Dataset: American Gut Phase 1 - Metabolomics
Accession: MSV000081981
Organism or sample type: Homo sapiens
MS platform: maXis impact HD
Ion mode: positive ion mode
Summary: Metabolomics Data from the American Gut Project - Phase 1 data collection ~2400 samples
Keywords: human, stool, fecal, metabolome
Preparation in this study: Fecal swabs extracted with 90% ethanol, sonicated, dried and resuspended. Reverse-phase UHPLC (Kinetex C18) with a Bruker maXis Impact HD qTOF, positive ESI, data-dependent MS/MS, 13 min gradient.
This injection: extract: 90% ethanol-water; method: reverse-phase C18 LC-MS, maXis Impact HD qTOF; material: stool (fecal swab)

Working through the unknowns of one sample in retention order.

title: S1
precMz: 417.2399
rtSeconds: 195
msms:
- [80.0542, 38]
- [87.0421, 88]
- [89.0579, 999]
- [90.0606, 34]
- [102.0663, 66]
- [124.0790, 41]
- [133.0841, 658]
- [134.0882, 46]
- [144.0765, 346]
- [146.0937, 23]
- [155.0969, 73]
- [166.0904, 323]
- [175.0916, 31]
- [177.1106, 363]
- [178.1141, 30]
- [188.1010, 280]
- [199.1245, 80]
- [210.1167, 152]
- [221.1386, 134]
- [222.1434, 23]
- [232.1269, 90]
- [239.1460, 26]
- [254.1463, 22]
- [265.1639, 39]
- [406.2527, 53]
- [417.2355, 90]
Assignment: Reads as magnesium adduct ion (MgC13H37N4O9+). (p = 0.59)

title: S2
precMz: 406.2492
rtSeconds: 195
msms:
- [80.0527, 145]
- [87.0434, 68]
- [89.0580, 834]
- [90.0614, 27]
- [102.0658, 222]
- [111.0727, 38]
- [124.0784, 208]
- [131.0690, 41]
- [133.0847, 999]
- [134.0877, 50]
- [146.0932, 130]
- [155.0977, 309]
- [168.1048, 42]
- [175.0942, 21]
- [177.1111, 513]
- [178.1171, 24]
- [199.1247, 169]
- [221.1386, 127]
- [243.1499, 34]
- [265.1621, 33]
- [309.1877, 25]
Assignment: Fragments with one fitting formula: 102.0658 C3H8N3O+, 87.0434 C4H7O2+.

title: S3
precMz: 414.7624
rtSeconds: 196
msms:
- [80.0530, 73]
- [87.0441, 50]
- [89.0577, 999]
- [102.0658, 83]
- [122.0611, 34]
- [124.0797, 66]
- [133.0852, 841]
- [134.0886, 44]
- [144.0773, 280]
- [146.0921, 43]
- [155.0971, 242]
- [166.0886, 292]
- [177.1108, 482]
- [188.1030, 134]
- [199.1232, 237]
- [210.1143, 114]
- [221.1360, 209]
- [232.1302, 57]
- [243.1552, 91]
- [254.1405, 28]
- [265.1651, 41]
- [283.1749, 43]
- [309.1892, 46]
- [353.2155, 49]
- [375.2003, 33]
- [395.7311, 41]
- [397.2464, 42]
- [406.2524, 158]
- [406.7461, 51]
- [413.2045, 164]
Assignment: Fragments with one fitting formula: 102.0658 C3H8N3O+, 87.0441 C4H7O2+.

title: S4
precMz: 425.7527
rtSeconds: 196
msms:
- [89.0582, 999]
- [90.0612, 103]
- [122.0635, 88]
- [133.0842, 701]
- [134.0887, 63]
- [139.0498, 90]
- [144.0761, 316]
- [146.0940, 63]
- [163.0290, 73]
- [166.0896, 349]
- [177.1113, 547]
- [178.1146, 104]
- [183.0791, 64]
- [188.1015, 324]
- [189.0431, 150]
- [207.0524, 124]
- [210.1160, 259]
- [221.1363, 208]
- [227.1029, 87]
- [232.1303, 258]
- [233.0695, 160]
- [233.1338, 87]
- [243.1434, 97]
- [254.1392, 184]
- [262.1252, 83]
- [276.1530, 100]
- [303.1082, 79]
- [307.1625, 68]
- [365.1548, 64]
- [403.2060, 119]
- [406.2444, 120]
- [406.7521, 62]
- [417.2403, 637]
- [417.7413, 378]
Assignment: Fragments with one fitting formula: 144.0761 C5H10N3O2+, 139.0498 C6H7N2O2+.

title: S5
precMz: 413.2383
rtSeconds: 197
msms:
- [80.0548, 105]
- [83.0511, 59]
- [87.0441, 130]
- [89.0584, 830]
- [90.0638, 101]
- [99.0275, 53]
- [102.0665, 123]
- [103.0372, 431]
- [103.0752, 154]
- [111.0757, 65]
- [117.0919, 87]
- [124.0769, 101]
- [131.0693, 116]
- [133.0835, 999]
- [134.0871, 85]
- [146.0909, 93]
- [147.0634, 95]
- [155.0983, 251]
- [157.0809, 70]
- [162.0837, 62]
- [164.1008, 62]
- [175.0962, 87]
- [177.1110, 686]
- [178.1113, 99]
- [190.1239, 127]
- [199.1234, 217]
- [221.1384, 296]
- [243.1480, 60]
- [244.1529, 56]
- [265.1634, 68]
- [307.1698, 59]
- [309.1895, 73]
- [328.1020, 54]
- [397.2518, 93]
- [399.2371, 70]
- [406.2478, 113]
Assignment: Reads as magnesium adduct ion (MgC15H39N3O6S+). (p = 0.61)

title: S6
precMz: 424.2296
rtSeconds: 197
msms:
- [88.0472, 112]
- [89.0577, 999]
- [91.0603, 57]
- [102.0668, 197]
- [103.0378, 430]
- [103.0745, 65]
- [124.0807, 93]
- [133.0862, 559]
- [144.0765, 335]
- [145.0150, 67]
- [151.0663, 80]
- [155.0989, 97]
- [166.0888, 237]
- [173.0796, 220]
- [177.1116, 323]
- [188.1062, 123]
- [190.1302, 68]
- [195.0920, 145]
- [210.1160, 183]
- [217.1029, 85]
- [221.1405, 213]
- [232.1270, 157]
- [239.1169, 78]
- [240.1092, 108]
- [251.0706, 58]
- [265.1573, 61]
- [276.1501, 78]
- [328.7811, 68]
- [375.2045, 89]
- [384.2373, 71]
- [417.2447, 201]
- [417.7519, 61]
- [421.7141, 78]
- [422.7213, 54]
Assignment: Reads as magnesium adduct ion (MgC16H37N4O5Cl+). (p = 0.66)

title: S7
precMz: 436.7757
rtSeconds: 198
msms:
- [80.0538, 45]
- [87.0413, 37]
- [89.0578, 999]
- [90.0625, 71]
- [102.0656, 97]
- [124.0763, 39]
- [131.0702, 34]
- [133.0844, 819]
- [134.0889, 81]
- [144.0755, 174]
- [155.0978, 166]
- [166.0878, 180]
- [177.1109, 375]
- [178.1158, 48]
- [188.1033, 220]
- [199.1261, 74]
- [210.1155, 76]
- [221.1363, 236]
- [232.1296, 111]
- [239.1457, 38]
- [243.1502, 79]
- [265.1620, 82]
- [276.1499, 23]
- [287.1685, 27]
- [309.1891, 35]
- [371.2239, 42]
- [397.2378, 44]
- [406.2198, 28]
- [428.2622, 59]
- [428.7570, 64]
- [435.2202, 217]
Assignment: Fragments with one fitting formula: 144.0755 C5H10N3O2+, 102.0656 C3H8N3O+.

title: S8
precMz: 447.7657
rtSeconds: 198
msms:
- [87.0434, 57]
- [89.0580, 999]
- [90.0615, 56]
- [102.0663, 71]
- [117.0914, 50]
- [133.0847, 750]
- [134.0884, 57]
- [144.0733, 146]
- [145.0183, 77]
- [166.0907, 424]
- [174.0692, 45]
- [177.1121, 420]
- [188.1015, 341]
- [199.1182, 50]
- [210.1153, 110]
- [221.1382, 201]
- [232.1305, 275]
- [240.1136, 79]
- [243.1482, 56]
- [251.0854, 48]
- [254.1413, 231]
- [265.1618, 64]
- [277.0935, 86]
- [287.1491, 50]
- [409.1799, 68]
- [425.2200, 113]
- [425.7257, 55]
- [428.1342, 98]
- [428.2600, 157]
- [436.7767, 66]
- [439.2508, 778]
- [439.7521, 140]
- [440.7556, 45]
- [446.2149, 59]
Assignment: Fragments with one fitting formula: 117.0914 C6H13O2+, 87.0434 C4H7O2+.

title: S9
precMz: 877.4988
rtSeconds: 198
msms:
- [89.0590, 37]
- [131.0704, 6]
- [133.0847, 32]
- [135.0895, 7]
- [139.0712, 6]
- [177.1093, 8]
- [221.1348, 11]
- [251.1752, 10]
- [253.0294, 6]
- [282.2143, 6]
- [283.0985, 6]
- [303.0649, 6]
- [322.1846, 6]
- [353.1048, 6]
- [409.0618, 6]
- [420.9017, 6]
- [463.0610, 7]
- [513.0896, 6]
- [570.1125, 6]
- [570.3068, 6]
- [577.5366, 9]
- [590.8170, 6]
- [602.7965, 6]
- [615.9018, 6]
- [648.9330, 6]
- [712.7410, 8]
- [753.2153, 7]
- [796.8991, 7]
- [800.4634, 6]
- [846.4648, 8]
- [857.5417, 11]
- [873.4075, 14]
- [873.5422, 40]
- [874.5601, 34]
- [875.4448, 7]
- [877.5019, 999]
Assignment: Ion formula probably C38H78NaO20+. This ion alone may not settle the call.

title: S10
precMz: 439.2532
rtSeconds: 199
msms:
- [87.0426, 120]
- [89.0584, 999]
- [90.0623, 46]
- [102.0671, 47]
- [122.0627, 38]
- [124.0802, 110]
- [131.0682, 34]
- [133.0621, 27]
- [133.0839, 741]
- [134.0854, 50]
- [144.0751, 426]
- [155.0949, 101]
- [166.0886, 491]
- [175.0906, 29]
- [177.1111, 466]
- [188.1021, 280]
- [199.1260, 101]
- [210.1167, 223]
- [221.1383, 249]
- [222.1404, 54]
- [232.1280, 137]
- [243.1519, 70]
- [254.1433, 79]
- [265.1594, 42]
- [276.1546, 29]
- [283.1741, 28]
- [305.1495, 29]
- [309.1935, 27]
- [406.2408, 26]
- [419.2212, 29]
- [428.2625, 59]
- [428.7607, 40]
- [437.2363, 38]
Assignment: Ion formula probably C20H39O10+. This ion alone may not settle the call. Much of the strong signal is not assigned to this ion.

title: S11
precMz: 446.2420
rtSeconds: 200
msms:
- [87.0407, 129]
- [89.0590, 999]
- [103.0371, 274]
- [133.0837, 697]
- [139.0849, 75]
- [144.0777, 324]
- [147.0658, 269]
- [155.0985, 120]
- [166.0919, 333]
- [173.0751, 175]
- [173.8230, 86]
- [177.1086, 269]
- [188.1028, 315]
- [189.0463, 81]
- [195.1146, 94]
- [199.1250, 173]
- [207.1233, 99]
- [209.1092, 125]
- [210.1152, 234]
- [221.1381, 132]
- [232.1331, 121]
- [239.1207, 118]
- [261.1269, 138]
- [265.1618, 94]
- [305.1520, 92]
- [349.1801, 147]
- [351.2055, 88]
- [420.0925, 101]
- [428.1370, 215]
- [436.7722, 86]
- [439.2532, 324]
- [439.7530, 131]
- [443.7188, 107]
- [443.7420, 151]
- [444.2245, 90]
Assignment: Reads as magnesium adduct ion (MgC14H38N4O10+). (p = 0.69)

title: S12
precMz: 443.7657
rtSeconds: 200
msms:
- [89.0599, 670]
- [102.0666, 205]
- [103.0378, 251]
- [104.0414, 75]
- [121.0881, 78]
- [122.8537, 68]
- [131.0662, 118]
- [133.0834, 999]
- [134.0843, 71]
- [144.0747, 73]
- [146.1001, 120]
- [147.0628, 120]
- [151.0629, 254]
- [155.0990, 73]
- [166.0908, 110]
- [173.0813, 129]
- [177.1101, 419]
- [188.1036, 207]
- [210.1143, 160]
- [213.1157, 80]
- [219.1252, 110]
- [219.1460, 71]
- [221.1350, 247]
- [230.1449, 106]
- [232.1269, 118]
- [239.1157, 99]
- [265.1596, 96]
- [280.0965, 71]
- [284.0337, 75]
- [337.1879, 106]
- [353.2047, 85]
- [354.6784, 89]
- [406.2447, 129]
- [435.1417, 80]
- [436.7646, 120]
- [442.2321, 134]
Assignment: Fragments with one fitting formula: 103.0378 C4H7O3+, 89.0599 C4H9O2+. Possible markers: 89.0599 (polyethylene glycol unit).

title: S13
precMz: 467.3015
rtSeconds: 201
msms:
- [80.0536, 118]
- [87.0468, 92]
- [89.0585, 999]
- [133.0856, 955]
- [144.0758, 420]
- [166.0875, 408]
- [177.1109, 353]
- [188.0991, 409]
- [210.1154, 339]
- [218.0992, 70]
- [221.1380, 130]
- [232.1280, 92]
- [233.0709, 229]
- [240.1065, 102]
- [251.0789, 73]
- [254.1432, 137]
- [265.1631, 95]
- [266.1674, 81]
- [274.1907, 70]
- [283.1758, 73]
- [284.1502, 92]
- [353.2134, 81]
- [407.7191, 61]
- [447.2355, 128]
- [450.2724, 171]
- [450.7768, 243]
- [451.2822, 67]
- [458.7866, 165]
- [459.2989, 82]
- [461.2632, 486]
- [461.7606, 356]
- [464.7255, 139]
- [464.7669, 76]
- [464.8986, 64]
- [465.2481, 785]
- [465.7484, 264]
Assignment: Ion formula probably C26H43O7+. This scan alone may not settle the call. Much of the strong signal is not assigned to this ion.

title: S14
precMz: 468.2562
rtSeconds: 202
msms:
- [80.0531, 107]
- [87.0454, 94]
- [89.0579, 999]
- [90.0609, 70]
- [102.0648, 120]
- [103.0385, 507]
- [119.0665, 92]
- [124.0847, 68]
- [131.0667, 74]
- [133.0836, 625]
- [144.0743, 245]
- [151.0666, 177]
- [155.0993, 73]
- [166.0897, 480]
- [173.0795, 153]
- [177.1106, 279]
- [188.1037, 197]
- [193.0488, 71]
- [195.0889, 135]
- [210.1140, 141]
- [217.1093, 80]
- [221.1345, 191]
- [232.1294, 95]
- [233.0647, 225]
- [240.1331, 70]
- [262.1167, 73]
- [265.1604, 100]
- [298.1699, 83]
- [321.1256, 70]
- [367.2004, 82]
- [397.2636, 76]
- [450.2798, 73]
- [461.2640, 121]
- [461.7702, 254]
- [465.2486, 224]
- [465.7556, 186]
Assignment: Fragments with one fitting formula: 103.0385 C4H7O3+.

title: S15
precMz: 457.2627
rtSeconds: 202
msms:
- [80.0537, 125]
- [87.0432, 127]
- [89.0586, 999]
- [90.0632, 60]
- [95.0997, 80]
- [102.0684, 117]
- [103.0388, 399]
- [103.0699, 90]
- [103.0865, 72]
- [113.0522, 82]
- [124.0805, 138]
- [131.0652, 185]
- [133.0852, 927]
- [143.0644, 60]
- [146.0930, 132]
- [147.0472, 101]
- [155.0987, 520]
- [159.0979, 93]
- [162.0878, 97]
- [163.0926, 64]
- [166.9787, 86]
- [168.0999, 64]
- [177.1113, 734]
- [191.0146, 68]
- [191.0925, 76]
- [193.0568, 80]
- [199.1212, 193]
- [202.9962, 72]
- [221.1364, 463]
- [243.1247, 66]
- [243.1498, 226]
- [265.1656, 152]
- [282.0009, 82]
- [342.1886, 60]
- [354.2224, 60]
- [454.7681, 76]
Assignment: Ion formula C20H41O11+; adduct and structure open. This scan alone may not settle the call. (p = 0.91).
Assigned peaks: 87.0432 C4H7O2+; 89.0586 C4H9O2+; 103.0388 C4H7O3+; 133.0852 C6H13O3+; 177.1113 C8H17O4+; 265.1656 C12H25O6+ loss of C8H16O5

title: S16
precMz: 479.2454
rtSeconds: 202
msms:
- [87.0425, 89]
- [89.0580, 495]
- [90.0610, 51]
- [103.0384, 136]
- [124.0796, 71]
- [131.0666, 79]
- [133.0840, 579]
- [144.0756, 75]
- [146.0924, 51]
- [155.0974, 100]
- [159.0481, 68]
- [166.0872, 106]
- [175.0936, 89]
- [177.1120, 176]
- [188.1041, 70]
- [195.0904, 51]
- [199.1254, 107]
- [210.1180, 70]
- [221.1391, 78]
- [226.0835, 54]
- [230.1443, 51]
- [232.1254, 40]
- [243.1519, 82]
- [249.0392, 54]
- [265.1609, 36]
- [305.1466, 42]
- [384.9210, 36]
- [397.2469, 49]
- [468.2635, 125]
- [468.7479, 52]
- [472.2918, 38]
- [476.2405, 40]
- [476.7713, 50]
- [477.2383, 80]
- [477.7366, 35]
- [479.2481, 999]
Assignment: Ion formula probably C20H40NaO11+. This ion alone may not settle the call.
